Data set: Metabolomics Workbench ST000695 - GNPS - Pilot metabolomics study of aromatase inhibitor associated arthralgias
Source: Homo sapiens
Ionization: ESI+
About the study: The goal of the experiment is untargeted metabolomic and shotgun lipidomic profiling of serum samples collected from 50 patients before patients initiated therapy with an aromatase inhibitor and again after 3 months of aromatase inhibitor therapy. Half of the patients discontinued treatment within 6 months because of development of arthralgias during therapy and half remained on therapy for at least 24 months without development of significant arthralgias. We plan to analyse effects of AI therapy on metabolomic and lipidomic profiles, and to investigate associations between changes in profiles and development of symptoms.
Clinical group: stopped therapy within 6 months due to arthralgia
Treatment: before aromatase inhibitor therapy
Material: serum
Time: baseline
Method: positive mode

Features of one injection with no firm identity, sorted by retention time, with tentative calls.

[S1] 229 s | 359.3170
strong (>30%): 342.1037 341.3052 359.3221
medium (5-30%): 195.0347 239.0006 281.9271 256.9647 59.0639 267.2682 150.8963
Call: Ion formula C21H43O4+; adduct and structure open. A better scan would help confirm this.

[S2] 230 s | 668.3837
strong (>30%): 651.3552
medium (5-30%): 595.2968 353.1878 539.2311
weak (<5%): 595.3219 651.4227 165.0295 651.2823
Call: Formula candidates: C44H50N3O3+, score 0.18. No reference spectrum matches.

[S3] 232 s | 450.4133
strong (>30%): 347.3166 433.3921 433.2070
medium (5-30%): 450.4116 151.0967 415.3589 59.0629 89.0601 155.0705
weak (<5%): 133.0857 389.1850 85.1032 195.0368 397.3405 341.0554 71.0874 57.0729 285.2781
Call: Likely formula C25H52O5 ([M+NH4]+, ion C25H56NO5+).
Peak formulas, by exact mass: 151.0967 = C6H15O4+; 347.3166 = C20H43O4+; 433.3921 = C25H53O5+ (loss of NH3); 450.4116 = precursor

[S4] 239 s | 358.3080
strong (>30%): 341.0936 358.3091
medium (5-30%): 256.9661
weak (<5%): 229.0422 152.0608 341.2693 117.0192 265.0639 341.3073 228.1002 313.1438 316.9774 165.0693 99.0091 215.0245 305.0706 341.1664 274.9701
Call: Ion formula C22H41NNaO+; adduct and structure open. This ion alone may not settle the call. Much of the strong signal is not assigned to this ion.

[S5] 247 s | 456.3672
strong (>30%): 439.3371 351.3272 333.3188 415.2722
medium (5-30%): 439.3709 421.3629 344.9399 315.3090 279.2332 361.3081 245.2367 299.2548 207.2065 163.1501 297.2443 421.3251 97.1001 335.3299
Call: Ion formula C26H50NO5+; adduct and structure open. A better scan would help confirm this.

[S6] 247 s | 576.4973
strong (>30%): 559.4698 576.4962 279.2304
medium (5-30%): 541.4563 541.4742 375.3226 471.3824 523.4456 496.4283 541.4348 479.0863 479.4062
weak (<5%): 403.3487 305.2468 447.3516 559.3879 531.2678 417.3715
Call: Tentative composition C36H66NO4+. This spectrum alone may not be enough to confirm it.
Peak formulas, by exact mass: 305.2468 = C20H33O2+; 559.4698 = C36H63O4+ (loss of NH3); 576.4962 = precursor

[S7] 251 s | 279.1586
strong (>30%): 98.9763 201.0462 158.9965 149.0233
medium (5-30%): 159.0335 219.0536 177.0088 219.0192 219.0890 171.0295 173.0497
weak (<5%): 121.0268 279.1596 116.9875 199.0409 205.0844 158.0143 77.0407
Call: Tentative composition C16H23O4+. May be an in-source fragment. Much of the strong signal is not assigned to this ion.

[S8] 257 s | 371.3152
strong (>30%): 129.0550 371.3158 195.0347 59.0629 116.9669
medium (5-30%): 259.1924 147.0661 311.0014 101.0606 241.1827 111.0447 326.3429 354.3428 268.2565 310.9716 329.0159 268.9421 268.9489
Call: Likely formula C22H42O4 ([M+H]+, ion C22H43O4+).

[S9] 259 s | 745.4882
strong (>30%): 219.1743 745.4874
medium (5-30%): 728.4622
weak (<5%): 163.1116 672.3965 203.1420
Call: [M+NH4]+ of C44H61N3O6; best candidate, uncertain: CC(C)(C)c1cc(Cn2c(=O)n(Cc3cc(C(C)(C)C)c(O)c(C(C)(C)C)c3)c(=O)n(Cc3cc(C(C)(C)C)c(O)c(C(C)(C)C)c3)c2=O)ccc1O. Likely class: Benzene and substituted derivatives.
Peak formulas, by exact mass: 219.1743 = C15H23O+; 728.4622 = C44H62N3O6+ (loss of NH3); 745.4874 = precursor
Ranked candidates for C44H61N3O6 [M+NH4]+: CC(C)(C)c1cc(Cn2c(=O)n(Cc3cc(C(C)(C)C)c(O)c(C(C)(C)C)c3)c(=O)n(Cc3cc(C(C)(C)C)c(O)c(C(C)(C)C)c3)c2=O)ccc1O 0.67; other 0.33

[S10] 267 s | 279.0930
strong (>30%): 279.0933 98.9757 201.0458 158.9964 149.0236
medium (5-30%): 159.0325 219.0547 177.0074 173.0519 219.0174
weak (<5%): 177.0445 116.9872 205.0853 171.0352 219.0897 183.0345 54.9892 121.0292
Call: Ion formula C18H16OP+; adduct and structure open. Much of the strong signal is not assigned to this ion.

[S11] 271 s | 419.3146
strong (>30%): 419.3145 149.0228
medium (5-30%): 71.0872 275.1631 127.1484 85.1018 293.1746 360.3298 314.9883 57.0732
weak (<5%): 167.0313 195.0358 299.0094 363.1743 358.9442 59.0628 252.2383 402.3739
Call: [M+H]+ of C26H42O4; a weak lead is Diisononyl phthalate, CC(C)CCCCCCOC(=O)c1ccccc1C(=O)OCCCCCCC(C)C or something close to it. A better scan would help confirm this.
Peak formulas, by exact mass: 85.1018 = C6H13+; 127.1484 = C9H19+; 149.0228 = C8H5O3+; 275.1631 = C17H23O3+; 293.1746 = C17H25O4+; 419.3145 = precursor
Ranked candidates for C26H42O4 [M+H]+: Diisononyl phthalate, CC(C)CCCCCCOC(=O)c1ccccc1C(=O)OCCCCCCC(C)C 0.50; Bis(3,5,5-trimethylhexyl) phthalate, CC(CCOC(=O)c1ccccc1C(=O)OCCC(C)CC(C)(C)C)CC(C)(C)C 0.08; Dinonyl phthalate, CCCCCCCCCOC(=O)c1ccccc1C(=O)OCCCCCCCCC 0.05; other 0.37

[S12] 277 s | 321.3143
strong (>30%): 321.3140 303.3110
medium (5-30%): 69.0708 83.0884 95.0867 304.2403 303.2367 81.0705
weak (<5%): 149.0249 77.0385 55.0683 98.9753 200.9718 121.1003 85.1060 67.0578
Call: Ion formula C22H41O+; adduct and structure open. A better scan would help confirm this.

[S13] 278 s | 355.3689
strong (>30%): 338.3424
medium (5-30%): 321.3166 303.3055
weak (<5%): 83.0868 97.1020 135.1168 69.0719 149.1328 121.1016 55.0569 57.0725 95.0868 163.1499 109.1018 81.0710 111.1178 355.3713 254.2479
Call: Tentative composition C22H47N2O+.
Peak formulas, by exact mass: 338.3424 = C22H44NO+ (loss of NH3); 355.3713 = precursor

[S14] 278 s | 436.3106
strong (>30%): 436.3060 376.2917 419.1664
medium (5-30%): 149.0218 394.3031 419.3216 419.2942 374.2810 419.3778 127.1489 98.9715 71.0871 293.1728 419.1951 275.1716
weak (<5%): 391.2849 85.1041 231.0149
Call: Precursor loses C2H2O to 394.3031, C2H4O2 to 376.2917. Fragments with one fitting formula: 127.1489 C9H19+. Formula: undetermined. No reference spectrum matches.

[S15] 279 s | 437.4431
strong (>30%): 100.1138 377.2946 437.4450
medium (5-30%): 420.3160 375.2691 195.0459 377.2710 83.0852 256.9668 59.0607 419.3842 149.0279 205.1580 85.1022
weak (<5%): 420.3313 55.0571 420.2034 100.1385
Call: Tentative composition C28H57N2O+. A better scan would help confirm this. Much of the strong signal is not assigned to this ion.

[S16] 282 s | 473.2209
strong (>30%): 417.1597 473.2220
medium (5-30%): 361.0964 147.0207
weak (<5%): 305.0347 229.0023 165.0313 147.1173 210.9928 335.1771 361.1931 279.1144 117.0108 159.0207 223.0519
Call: Precursor loses C4H8 to 417.1597. Formula candidates: C23H39O6P2+, score 0.27. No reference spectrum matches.

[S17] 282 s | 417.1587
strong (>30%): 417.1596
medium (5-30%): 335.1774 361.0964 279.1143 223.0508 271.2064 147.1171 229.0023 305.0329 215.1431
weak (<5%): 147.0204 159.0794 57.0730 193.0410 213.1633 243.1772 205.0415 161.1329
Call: [M+H]+ of C19H30O6P2; best candidate, uncertain: CC(C)(C)c1ccc(OP2OCC3(COP(O)OC3)CO2)c(C(C)(C)C)c1.
Peak formulas, by exact mass: 147.0204 = C5H8O3P+; 147.1171 = C11H15+; 161.1329 = C12H17+; 213.1633 = C16H21+; 215.1431 = C15H19O+; 229.0023 = C5H11O6P2+; 305.0329 = C11H15O6P2+; 335.1774 = C19H28O3P+ (loss of H3O3P); 361.0964 = C15H23O6P2+ (loss of C4H8); 417.1596 = precursor
Ranked candidates for C19H30O6P2 [M+H]+: CC(C)(C)c1ccc(OP2OCC3(COP(O)OC3)CO2)c(C(C)(C)C)c1 0.53; other 0.47

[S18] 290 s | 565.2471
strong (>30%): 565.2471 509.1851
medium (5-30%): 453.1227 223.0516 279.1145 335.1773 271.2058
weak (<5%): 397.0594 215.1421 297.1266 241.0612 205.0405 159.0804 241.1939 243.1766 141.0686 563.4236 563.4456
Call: Tentative composition C29H43O7P2+.
Peak formulas, by exact mass: 271.2058 = C19H27O+; 397.0594 = C17H19O7P2+; 453.1227 = C21H27O7P2+; 509.1851 = C25H35O7P2+ (loss of C4H8); 565.2471 = precursor

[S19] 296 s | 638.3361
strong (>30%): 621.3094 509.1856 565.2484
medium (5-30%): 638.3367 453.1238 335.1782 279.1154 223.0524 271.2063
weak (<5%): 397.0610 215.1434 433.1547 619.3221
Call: Tentative composition C33H54NO7P2+.
Peak formulas, by exact mass: 223.0524 = C11H12O3P+; 271.2063 = C19H27O+; 279.1154 = C15H20O3P+; 453.1238 = C21H27O7P2+; 509.1856 = C25H35O7P2+; 565.2484 = C29H43O7P2+ (loss of C4H11N); 621.3094 = C33H51O7P2+ (loss of NH3); 638.3367 = precursor
Ranked candidates for C33H50O7P2 [M+NH4]+: CC(C)(C)c1ccc(OP2OCC3(CO2)COP(=O)(Oc2ccc(C(C)(C)C)cc2C(C)(C)C)OC3)c(C(C)(C)C)c1 0.39; other 0.61

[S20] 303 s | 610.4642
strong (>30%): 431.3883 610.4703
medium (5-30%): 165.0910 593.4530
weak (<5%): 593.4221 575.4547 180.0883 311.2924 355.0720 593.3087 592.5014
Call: [M+NH4]+ of C35H60O7; a weak lead is Cc1c(C)c2c(c(C)c1OC1OC(CO)C(O)C(O)C1O)CCC(C)(CCCC(C)CCCC(C)CCCC(C)C)O2 or something close to it. Likely class: Prenol lipids.
Peak formulas, by exact mass: 165.0910 = C10H13O2+; 431.3883 = C29H51O2+; 610.4703 = precursor
Ranked candidates for C35H60O7 [M+NH4]+: Cc1c(C)c2c(c(C)c1OC1OC(CO)C(O)C(O)C1O)CCC(C)(CCCC(C)CCCC(C)CCCC(C)C)O2 0.67; Cc1c(C)c2c(c(C)c1OC1OC(C(O)CO)C(O)C1O)CCC(C)(CCCC(C)CCCC(C)CCCC(C)C)O2 0.05; other 0.28

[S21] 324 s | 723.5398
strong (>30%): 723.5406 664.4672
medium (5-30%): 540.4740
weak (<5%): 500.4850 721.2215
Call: A weak lead: SM 34:2;O2, C39H77N2O6P, [M+Na]+.
Peak formulas, by exact mass: 664.4672 = C36H68NNaO6P+ (loss of C3H9N); 723.5406 = precursor

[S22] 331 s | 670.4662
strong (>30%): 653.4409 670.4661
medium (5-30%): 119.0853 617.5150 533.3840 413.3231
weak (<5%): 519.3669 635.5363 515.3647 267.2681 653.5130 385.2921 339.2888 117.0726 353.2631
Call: Likely formula C40H60O7 ([M+NH4]+, ion C40H64NO7+).
Peak formulas, by exact mass: 119.0853 = C9H11+; 533.3840 = C32H53O6+; 653.4409 = C40H61O7+ (loss of NH3); 670.4661 = precursor
Ranked candidates for C40H60O7 [M+NH4]+: CCCCCCCCCCCCCCCCCC(=O)OCC(O)C1OC(c2ccc(C)cc2)OC2COC(c3ccc(C)cc3)OC21 0.30; CCCCCCCCCCCCCCCCCC(=O)OCC(O)C1OC(c2ccc(C)c(C)c2)OC2COC(c3ccccc3)OC21 (in silico) 0.03; CCCCCCCCCCCCCCCC(=O)OCC(O)C1OC(c2ccc(CC)cc2)OC2COC(c3ccc(CC)cc3)OC21 (in silico) 0.03; other 0.64

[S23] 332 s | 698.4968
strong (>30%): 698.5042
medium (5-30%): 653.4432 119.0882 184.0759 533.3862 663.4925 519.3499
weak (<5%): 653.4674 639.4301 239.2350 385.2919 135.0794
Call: Precursor loses C2H7N to 653.4432, C3H9N to 639.4301. Formula: undetermined. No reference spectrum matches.

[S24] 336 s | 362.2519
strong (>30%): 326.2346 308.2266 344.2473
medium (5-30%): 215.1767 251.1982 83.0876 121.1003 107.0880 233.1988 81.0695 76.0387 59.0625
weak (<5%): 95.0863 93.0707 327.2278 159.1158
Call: Tentative composition C18H36NO6+. This spectrum alone may not be enough to confirm it.

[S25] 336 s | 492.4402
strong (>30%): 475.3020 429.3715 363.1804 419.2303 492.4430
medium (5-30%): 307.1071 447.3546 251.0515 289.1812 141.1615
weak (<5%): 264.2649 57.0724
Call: Tentative composition C31H58NO3+. Much of the strong signal is not assigned to this ion.
